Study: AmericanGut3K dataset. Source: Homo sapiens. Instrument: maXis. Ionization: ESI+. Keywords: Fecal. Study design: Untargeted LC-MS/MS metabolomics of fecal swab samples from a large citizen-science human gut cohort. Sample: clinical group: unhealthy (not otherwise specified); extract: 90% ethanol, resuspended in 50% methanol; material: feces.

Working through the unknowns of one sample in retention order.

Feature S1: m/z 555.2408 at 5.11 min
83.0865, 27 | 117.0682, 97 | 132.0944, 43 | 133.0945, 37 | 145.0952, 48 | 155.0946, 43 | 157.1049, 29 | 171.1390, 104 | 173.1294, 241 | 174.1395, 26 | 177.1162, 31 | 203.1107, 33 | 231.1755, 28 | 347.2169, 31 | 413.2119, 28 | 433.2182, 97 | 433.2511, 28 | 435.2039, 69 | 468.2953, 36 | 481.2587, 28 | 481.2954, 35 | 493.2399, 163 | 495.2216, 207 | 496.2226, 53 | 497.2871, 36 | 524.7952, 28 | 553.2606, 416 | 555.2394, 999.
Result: Ion formula probably C25H40NaO12+.

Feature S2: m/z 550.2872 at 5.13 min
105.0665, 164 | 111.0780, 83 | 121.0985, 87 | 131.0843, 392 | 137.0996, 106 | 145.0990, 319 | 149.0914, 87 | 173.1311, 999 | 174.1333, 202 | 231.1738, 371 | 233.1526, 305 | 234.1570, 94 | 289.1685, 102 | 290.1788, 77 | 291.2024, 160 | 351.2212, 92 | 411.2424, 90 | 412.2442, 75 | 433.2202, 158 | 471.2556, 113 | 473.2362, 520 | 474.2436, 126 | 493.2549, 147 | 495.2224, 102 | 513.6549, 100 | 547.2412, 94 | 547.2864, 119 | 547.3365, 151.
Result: Ion formula probably C25H44NO12+. This scan alone may not settle the call.

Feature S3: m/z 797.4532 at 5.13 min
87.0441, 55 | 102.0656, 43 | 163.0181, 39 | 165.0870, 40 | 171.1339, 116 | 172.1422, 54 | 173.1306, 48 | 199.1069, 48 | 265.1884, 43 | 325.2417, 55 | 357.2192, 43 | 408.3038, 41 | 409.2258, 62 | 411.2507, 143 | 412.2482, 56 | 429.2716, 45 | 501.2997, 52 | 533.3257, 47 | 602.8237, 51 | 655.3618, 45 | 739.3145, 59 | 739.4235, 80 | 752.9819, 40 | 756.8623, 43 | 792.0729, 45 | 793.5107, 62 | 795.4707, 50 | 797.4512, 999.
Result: Ion formula probably C36H70NaO17+. Another ion of the same compound would help confirm this.

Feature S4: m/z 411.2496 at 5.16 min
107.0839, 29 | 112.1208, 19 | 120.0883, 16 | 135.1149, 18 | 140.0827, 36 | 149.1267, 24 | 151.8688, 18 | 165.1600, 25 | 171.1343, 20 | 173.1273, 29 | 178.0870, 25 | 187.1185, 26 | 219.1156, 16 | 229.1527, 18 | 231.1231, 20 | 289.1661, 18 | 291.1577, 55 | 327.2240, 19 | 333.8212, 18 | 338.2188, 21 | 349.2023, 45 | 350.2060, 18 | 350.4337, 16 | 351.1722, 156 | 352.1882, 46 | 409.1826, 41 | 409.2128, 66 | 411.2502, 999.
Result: Ion formula probably C24H36NaO4+. This scan alone may not settle the call.

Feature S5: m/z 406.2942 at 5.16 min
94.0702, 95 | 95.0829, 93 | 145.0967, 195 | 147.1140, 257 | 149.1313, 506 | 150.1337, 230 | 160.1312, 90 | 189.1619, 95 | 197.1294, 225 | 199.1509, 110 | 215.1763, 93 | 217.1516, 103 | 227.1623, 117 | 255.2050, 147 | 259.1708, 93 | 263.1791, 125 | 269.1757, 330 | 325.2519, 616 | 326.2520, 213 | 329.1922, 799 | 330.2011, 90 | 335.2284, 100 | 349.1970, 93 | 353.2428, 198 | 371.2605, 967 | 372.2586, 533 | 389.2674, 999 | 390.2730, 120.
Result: Ion formula C24H40NO4+; adduct and structure open. This scan alone may not settle the call.

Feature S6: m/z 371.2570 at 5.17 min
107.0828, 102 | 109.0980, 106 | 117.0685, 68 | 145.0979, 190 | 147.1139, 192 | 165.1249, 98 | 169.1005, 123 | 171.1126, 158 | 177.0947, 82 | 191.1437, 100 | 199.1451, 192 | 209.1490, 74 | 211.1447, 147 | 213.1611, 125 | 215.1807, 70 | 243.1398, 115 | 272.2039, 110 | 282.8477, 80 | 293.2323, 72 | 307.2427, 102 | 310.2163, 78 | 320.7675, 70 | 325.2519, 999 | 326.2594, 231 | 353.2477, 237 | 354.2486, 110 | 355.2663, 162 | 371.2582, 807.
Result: Ion formula C24H35O3+; adduct and structure open. May be an in-source fragment.

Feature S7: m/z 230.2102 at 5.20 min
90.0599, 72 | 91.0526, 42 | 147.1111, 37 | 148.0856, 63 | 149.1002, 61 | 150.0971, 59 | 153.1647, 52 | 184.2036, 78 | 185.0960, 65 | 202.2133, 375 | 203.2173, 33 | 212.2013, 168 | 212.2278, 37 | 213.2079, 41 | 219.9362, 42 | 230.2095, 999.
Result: Ion formula C13H28NO2+; adduct and structure open. This scan alone may not settle the call.

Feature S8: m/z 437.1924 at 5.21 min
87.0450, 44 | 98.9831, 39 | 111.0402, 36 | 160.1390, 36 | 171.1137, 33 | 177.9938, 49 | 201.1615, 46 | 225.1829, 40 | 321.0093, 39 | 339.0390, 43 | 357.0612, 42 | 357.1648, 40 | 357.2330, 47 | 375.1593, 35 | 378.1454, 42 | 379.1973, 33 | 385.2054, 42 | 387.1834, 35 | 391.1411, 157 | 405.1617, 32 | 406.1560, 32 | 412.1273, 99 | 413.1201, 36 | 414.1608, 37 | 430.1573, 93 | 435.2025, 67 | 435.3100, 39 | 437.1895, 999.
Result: Ion formula probably C24H30NaO6+. This scan alone may not settle the call.

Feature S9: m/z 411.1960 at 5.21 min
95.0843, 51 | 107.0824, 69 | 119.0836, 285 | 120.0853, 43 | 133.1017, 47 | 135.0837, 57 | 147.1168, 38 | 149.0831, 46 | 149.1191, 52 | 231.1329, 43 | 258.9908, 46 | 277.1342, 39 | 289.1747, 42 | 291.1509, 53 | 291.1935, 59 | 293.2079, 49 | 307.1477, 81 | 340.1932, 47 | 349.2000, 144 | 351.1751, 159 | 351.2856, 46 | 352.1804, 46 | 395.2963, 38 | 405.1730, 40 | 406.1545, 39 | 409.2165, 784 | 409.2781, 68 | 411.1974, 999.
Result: Ion formula probably C19H32NaO8+. This scan alone may not settle the call.

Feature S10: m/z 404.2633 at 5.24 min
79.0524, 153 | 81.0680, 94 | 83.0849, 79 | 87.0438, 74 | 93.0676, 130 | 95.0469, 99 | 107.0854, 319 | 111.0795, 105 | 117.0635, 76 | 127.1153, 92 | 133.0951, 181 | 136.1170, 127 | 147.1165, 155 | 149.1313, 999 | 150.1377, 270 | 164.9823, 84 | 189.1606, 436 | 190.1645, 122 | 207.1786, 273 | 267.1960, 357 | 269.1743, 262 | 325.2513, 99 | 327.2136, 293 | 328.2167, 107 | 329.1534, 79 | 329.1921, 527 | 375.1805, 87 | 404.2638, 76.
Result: Ion formula probably C20H38NO7+. This scan alone may not settle the call.

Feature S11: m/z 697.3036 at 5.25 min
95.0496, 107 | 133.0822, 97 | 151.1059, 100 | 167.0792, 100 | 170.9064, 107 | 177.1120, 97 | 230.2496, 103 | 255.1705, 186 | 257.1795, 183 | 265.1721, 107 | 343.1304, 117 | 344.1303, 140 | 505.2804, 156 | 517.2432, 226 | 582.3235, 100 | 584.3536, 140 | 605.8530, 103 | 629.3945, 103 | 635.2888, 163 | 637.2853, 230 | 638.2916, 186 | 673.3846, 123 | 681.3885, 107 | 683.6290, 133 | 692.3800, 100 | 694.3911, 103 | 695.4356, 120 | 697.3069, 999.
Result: Ion formula probably C32H50NaO15+. This scan alone may not settle the call.

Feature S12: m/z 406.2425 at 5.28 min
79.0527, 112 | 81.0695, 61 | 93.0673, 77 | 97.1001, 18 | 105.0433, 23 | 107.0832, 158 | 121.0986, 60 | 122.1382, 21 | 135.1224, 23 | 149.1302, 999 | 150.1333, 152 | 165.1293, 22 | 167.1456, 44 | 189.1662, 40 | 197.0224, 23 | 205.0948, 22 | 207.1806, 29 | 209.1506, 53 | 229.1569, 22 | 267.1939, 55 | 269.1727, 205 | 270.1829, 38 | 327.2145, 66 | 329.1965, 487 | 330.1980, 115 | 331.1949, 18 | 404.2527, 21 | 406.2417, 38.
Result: Ion formula probably C19H36NO8+. This scan alone may not settle the call. Much of the strong signal is not assigned to this ion.

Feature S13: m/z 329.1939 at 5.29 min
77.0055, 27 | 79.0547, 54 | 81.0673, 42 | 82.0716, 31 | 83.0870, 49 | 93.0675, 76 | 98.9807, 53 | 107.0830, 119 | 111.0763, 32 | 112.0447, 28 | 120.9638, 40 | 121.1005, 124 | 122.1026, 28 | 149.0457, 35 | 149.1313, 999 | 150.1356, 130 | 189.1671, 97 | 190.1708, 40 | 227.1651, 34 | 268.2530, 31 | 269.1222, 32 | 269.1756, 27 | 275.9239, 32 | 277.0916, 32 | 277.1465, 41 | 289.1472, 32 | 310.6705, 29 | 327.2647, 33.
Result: C17H29O6+; most likely C17H28O6 as [M+H]+. No structure assigned. This scan alone may not settle the call.

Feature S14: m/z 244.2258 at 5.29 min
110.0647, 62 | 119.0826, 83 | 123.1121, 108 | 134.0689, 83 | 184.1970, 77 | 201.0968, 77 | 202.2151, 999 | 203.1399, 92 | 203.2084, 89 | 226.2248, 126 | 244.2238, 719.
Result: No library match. Candidate ion formulas, none certain: C14H30NO2+ 0.09. Precursor loses C2H2O to 202.2151.

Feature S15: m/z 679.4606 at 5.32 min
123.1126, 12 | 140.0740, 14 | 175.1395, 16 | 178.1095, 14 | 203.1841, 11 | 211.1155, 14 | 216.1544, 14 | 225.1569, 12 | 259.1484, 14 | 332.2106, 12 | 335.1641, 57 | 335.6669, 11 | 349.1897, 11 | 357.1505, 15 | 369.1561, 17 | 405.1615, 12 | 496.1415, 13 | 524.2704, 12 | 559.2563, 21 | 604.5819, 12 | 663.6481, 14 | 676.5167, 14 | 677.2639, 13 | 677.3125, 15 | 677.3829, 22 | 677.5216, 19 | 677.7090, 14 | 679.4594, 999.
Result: Ion formula C33H68NaO12+; adduct and structure open. Another ion of the same compound would help confirm this.

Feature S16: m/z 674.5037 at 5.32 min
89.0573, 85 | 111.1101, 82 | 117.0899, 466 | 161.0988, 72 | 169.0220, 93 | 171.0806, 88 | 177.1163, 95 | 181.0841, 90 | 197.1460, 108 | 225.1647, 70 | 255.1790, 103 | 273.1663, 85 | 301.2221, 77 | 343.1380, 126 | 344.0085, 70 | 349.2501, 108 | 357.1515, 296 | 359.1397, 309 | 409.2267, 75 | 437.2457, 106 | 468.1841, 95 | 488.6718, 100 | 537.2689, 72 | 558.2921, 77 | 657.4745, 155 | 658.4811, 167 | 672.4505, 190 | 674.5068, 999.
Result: Ion formula C33H72NO12+; adduct and structure open. This scan alone may not settle the call.

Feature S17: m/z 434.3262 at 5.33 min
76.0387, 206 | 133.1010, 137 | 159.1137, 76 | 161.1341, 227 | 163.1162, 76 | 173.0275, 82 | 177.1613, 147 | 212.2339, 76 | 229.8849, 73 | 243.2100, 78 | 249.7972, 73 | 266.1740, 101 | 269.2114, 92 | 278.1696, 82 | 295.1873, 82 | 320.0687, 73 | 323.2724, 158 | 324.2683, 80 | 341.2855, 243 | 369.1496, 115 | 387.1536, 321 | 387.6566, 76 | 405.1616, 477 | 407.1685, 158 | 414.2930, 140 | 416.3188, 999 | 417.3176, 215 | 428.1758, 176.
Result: Ion formula C26H44NO4+; adduct and structure open. Much of the strong signal is not assigned to this ion.

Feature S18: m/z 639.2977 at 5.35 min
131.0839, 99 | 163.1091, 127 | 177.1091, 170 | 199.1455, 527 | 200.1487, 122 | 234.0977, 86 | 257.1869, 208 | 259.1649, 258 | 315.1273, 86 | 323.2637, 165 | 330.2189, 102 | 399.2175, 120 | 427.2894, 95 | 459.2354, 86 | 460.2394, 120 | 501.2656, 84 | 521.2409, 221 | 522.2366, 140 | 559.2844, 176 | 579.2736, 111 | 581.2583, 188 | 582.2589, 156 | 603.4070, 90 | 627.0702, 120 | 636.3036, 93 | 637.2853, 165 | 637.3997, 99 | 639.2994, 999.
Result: Ion formula probably C30H48NaO13+. This scan alone may not settle the call.

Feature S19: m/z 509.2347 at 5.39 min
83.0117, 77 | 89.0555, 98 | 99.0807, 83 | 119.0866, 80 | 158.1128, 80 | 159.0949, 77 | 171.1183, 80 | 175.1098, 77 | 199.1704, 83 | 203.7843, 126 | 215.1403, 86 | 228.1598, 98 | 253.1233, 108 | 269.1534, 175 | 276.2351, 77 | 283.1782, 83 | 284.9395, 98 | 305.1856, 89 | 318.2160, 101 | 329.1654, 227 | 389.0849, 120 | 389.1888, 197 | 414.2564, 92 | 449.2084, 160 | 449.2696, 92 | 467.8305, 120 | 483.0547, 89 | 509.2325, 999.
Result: Ion formula probably C24H38NaO10+. This scan alone may not settle the call.
